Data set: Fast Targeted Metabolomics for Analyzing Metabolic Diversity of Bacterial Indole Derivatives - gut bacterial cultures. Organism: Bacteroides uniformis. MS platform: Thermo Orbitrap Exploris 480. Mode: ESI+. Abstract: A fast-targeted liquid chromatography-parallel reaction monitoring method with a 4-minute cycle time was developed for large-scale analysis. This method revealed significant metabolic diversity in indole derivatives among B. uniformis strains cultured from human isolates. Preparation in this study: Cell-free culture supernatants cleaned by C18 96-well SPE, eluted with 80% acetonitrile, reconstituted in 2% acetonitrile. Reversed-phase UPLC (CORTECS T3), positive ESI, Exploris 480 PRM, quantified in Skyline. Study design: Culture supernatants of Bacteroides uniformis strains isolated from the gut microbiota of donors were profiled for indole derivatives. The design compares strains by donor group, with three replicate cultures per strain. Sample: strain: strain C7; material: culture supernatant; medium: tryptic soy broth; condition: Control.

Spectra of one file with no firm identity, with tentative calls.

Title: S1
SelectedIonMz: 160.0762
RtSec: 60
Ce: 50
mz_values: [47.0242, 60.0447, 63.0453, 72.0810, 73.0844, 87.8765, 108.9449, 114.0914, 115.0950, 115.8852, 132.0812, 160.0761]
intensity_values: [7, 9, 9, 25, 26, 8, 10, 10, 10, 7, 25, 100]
Mass differences fit CO to 132.0812. Composition C10H10NO+; not identified further. A better scan would help confirm this.

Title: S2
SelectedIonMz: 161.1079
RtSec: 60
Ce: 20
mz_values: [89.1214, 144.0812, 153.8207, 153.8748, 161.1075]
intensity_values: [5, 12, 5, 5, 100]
Mass differences fit NH3 to 144.0812. Best ion formula, uncertain: C10H13N2+. A better scan would help confirm this.

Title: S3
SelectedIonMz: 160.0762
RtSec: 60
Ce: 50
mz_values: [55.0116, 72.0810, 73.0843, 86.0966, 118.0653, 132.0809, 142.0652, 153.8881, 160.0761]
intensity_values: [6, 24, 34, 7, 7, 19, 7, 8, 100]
Mass differences fit H2O to 142.0652, CO to 132.0809, C2H2O to 118.0653. Main product ions: 142.0652 C10H8N+, 132.0809 C9H10N+, 118.0653 C8H8N+. Composition C10H10NO+; not identified further.
